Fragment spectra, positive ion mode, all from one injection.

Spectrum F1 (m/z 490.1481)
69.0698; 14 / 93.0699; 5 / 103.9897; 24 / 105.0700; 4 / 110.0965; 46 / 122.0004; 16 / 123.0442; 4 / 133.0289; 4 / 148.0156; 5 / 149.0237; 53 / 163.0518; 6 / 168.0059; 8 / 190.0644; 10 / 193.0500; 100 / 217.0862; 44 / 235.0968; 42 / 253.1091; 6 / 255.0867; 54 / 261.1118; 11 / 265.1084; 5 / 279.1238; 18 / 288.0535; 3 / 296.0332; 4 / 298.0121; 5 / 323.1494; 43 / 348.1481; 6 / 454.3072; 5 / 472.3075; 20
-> Low-mass fragments fit 110.0965 C7H12N+, 69.0698 C5H9+. Formula candidates: C20H29NO11P+ 0.33; C25H25NNaO8+ 0.19. Retention time: 8.8 min.

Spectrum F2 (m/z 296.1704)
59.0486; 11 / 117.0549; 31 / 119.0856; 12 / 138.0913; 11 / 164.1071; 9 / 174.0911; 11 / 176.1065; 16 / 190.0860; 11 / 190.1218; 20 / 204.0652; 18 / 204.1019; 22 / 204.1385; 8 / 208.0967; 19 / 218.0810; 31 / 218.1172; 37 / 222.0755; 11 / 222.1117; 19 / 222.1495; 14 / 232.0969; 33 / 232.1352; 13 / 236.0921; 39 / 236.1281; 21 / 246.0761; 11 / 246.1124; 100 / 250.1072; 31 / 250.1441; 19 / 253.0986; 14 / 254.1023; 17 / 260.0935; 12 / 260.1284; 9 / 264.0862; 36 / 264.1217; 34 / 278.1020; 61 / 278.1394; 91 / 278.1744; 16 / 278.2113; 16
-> Low-mass fragments fit 117.0549 C5H9O3+. Retention time: 5.4 min.

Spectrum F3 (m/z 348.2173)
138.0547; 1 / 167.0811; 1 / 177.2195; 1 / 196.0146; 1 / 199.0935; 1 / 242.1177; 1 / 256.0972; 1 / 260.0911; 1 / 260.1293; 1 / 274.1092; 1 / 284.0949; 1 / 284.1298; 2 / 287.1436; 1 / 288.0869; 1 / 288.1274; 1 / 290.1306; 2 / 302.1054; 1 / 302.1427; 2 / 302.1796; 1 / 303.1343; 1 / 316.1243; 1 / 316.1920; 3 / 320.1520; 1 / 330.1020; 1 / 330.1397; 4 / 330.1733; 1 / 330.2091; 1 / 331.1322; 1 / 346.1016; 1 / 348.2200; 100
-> Losses from the precursor: CH4O to 316.1920. Low-mass fragments fit 138.0547 C7H8NO2+. Retention time: 5.0 min.

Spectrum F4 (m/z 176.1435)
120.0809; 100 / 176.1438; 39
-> The ion is C12H18N+. A better scan would help confirm this. Confidence 0.96. Retention time: 6.6 min.
Fragment ions: 120.0809: C8H10N+ loss of C4H8; 176.1438: C12H18N+ (precursor)

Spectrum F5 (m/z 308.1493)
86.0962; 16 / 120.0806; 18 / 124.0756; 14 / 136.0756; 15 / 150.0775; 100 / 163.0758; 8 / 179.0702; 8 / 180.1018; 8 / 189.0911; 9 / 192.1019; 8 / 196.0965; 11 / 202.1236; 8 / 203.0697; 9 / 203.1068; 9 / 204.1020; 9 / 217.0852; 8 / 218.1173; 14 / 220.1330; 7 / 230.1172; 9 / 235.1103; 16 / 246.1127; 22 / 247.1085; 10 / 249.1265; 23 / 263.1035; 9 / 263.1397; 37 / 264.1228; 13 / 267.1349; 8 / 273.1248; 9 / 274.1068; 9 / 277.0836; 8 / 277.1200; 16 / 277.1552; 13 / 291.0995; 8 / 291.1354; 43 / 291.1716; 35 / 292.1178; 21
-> Reads as calcium adduct ion (CaC11H25N4O2Na+). Confidence 0.57. Retention time: 4.9 min.

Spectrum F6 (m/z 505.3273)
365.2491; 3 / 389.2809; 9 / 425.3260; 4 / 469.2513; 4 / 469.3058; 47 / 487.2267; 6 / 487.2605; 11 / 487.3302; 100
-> The ion is C28H45N2O6+. A better scan would help confirm this. Much of the strong signal is not assigned to this ion. Retention time: 10.4 min.

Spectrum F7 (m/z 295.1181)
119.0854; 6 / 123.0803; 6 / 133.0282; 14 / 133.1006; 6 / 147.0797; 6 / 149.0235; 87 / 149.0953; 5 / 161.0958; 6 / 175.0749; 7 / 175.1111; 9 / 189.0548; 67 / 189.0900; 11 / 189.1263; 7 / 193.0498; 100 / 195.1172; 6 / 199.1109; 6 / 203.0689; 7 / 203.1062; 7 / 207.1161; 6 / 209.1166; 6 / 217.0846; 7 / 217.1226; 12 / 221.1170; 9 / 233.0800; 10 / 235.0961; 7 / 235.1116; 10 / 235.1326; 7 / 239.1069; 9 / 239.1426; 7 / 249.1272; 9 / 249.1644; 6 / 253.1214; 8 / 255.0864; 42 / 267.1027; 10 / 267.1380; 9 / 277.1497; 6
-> Formula candidates: C15H19O6+ 0.70. If right, neutral C15H18O6, [M+H]+. Assuming C15H19O6+: assigned ions: 255.0864 C12H15O6+, 235.0961 C13H15O4+, 233.0800 C13H13O4+, 221.1170 C13H17O3+, 217.1226 C14H17O2+, 209.1166 C12H17O3+, 203.1062 C13H15O2+, 193.0498 C10H9O4+, 189.0548 C11H9O3+, 175.1111 C12H15O+, 175.0749 C11H11O2+, 161.0958 C11H13O+, 149.0953 C10H13O+, 149.0235 C8H5O3+, 147.0797 C10H11O+, 133.1006 C10H13+, 133.0282 C8H5O2+, 123.0803 C8H11O+, 119.0854 C9H11+. Retention time: 10.3 min.

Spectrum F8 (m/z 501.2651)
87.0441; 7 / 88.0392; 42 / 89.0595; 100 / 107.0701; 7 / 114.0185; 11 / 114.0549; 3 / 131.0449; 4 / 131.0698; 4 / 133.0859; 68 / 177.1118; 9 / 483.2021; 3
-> Low-mass fragments fit 133.0859 C6H13O3+, 114.0185 C4H4NO3+, 107.0701 C4H11O3+, 89.0595 C4H9O2+, 88.0392 C3H6NO2+, 87.0441 C4H7O2+. Commonly read as 133.0859 (polyethylene glycol unit), 89.0595 (polyethylene glycol unit), though other structures fit. Formula candidates: C20H41N2O12+ 0.24. Retention time: 6.4 min.

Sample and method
Source given for the study: environmental samples
MS platform: Q Exactive
Preparation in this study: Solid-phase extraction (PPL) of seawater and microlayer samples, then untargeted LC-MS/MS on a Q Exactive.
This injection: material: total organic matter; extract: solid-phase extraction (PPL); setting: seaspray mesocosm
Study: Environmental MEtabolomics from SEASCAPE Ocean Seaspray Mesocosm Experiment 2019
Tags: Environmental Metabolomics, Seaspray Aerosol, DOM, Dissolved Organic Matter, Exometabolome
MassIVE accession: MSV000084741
